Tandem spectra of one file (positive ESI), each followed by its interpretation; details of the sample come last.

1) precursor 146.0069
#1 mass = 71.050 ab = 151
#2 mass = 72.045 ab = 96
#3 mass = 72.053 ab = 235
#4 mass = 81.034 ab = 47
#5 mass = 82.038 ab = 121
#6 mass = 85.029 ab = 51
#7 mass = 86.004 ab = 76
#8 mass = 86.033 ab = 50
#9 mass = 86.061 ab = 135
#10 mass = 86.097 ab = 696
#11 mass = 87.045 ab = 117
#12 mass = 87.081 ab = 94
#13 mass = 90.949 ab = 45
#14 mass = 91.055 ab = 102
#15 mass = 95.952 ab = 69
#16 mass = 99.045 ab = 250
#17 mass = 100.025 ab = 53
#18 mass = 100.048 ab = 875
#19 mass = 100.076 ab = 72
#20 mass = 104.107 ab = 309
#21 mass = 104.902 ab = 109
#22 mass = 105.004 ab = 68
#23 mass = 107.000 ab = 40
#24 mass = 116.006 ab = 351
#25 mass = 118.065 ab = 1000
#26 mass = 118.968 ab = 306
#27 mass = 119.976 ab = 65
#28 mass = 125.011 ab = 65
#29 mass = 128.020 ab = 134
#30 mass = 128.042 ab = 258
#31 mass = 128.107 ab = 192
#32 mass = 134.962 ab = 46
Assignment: No formula scored well. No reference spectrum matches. Eluted at 411 s.

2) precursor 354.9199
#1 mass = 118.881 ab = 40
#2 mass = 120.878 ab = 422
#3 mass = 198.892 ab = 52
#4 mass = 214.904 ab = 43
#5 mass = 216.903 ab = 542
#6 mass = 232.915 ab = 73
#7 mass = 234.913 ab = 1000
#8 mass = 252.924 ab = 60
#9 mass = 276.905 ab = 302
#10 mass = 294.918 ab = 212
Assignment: Likely inorganic or metal-containing ion. Confidence 0.80. Eluted at 418 s.

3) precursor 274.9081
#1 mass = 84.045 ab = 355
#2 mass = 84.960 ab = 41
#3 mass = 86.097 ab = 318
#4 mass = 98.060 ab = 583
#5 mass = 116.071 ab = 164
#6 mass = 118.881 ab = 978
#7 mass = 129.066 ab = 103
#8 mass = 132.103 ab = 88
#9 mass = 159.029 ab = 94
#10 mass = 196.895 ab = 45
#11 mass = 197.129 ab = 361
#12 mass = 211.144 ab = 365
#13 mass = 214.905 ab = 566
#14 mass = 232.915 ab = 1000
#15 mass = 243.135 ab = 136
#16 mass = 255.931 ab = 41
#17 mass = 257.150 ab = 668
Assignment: No formula scored well. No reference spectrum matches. Eluted at 423 s.

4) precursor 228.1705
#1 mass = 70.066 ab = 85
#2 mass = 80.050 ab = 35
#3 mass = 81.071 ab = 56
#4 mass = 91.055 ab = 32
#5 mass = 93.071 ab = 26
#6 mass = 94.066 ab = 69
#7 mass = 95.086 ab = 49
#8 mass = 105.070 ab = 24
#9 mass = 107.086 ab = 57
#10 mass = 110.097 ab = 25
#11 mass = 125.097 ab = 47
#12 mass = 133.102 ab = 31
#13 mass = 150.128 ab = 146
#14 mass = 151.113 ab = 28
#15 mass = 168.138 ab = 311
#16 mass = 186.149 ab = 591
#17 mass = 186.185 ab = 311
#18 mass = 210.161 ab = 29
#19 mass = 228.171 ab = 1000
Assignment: Tentative composition C11H22N3O2+. Confidence 0.80. Eluted at 408 s.
Assigned peaks: 228.171 precursor; 210.161 C11H20N3O+; 186.149 C10H20NO2+; 168.138 C10H18NO+; 151.113 C10H15O+; 150.128 C10H16N+; 133.102 C10H13+; 125.097 C8H13O+; 110.097 C7H12N+; 107.086 C8H11+; 105.070 C8H9+; 95.086 C7H11+; 94.066 C6H8N+; 93.071 C7H9+; 91.055 C7H7+; 81.071 C6H9+; 80.050 C5H6N+; 70.066 C4H8N+

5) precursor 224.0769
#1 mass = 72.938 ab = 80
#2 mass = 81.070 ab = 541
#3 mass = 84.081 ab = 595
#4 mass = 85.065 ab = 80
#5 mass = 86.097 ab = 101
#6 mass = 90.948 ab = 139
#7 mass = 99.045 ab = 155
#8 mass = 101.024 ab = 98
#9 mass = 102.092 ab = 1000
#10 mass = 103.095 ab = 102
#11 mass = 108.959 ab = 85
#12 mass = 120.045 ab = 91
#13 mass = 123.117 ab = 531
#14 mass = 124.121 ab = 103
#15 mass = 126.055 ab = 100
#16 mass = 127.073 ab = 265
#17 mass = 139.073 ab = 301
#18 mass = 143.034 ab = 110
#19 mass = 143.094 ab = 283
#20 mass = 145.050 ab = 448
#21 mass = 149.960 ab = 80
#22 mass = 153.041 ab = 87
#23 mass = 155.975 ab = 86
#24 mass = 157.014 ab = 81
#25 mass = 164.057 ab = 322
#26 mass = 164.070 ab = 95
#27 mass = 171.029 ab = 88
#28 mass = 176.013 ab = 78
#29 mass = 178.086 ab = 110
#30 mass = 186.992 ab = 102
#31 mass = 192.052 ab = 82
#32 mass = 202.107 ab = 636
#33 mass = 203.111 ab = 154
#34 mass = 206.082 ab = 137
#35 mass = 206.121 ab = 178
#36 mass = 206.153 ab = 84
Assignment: Mass differences fit C2H4O2 to 164.057. Fragments with one fitting formula: 164.057 C6H6N5O+, 101.024 C4H5O3+. No formula scored well. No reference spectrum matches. Eluted at 450 s.

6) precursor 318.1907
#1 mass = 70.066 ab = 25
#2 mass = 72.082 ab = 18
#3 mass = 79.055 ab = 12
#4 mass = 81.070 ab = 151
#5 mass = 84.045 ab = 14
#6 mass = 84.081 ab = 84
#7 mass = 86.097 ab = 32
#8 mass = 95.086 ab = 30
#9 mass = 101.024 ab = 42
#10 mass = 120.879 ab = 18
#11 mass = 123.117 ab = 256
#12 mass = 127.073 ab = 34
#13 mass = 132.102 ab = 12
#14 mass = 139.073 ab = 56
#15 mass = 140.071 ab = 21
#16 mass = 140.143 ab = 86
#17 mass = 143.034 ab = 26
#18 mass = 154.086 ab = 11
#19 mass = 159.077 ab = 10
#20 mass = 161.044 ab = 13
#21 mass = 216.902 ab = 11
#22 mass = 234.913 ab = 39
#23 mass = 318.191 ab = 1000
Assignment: Tentative composition C15H28NO6+. The call may need more than this one scan. Confidence 0.62. Eluted at 438 s.
Assigned peaks: 318.191 precursor; 161.044 C6H9O5+; 154.086 C8H12NO2+; 143.034 C6H7O4+; 123.117 C9H15+; 101.024 C4H5O3+; 95.086 C7H11+; 81.070 C6H9+; 79.055 C6H7+

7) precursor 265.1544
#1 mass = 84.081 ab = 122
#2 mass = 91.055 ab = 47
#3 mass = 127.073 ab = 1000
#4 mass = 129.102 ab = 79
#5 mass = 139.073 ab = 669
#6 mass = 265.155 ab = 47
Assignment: Fragments with one fitting formula: 129.102 C6H13N2O+, 84.081 C5H10N+. No formula scored well. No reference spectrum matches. Eluted at 435 s.

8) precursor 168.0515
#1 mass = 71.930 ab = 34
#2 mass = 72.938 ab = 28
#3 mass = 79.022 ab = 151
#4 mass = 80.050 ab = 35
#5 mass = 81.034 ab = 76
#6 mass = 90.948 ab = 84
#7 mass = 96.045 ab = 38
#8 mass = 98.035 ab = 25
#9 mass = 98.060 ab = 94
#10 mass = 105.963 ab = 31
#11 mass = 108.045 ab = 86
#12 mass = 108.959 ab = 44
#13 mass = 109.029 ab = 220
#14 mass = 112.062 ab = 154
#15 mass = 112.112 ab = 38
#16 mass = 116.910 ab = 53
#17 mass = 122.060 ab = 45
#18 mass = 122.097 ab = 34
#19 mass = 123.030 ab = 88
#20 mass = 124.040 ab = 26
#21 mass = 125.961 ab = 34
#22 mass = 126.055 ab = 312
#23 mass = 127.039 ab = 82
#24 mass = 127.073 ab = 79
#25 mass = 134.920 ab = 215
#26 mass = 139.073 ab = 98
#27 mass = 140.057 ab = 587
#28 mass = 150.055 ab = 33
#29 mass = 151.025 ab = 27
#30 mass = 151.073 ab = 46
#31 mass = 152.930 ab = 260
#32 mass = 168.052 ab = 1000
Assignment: C5H6N5O2+; most likely C5H5N5O2 as [M+H]+. No structure assigned. Eluted at 432 s.

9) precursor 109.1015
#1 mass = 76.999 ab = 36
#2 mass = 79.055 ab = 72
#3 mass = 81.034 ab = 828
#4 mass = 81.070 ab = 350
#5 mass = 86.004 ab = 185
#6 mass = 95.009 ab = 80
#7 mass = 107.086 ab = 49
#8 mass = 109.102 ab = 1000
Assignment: The ion is C8H13+. May be an in-source fragment. Eluted at 443 s.

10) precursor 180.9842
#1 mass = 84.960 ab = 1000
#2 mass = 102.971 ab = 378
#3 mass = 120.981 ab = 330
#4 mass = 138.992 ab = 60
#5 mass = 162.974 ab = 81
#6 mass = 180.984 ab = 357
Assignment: Reads as calcium adduct ion (CaC3H9O4S+). Confidence 0.82. Eluted at 417 s.

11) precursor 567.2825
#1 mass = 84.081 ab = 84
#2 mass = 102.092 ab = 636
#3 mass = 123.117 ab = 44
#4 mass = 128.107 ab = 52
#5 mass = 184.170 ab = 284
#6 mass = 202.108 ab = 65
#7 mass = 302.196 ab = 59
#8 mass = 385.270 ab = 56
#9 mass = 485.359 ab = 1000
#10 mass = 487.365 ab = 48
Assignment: Fragments with one fitting formula: 128.107 C7H14NO+, 102.092 C5H12NO+, 84.081 C5H10N+. No formula scored well. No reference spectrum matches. Eluted at 443 s.

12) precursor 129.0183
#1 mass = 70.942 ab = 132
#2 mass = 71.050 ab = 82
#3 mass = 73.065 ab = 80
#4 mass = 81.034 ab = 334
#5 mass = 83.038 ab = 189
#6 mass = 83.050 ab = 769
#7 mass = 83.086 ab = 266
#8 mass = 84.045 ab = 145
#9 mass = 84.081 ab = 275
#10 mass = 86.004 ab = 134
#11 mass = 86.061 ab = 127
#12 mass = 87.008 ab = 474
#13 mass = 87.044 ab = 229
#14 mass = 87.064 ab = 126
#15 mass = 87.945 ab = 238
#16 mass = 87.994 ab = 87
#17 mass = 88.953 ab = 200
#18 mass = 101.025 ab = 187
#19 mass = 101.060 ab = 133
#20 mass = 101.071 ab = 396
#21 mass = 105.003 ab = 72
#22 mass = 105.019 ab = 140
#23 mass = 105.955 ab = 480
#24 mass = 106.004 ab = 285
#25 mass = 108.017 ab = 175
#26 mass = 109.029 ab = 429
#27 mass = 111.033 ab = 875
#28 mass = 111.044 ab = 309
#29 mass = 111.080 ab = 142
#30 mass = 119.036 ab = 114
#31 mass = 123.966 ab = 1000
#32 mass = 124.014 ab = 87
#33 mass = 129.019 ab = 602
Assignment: Mass differences fit C2H2O to 87.008. Fragments with one fitting formula: 87.008 C3H3O3+, 81.034 C5H5O+. No formula scored well. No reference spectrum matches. Eluted at 421 s.

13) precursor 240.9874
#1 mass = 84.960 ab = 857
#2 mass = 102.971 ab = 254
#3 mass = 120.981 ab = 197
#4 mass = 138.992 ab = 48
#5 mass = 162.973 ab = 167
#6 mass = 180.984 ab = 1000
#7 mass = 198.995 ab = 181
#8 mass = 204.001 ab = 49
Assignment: Likely inorganic or metal-containing ion. Confidence 0.80. Eluted at 415 s.

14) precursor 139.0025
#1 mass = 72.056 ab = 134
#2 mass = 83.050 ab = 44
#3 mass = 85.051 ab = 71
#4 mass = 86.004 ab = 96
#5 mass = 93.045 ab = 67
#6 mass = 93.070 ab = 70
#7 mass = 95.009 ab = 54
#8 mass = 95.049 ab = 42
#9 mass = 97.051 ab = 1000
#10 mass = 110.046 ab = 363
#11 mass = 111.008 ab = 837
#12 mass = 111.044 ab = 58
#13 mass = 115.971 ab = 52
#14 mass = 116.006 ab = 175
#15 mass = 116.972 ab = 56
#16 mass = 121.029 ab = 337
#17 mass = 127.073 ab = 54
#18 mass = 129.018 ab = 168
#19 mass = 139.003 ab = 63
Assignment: The ion is C6H3O4+. Eluted at 413 s.

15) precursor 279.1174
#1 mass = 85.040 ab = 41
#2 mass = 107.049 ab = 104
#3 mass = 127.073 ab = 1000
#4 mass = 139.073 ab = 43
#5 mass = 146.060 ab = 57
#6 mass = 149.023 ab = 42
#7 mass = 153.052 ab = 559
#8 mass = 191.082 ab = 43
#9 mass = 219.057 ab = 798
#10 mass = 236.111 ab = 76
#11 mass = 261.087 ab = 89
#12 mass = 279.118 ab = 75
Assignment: Fragments with one fitting formula: 146.060 C9H8NO+, 107.049 C7H7O+. No formula scored well. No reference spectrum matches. Eluted at 445 s.

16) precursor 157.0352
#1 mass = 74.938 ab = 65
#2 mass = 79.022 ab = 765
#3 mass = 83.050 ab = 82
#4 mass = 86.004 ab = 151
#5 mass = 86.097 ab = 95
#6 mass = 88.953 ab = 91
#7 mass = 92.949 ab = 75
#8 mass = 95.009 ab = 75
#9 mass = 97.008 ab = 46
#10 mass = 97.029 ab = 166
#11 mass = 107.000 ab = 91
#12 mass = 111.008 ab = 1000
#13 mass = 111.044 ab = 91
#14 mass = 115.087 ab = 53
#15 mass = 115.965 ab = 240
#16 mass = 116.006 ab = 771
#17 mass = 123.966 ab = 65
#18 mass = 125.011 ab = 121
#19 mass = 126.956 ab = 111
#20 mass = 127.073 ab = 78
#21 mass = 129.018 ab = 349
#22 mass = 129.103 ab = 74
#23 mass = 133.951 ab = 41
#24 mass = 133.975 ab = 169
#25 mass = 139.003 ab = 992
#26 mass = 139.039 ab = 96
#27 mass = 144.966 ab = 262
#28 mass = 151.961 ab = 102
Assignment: Tentative composition C4H13O2S2+. The call may need more than this one scan. Much of the strong signal is not assigned to this ion. Eluted at 419 s.

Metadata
Species named by the depositors: Streptomyces
MS platform: Q Exactive
Sample metadata: extract: methanol
Project: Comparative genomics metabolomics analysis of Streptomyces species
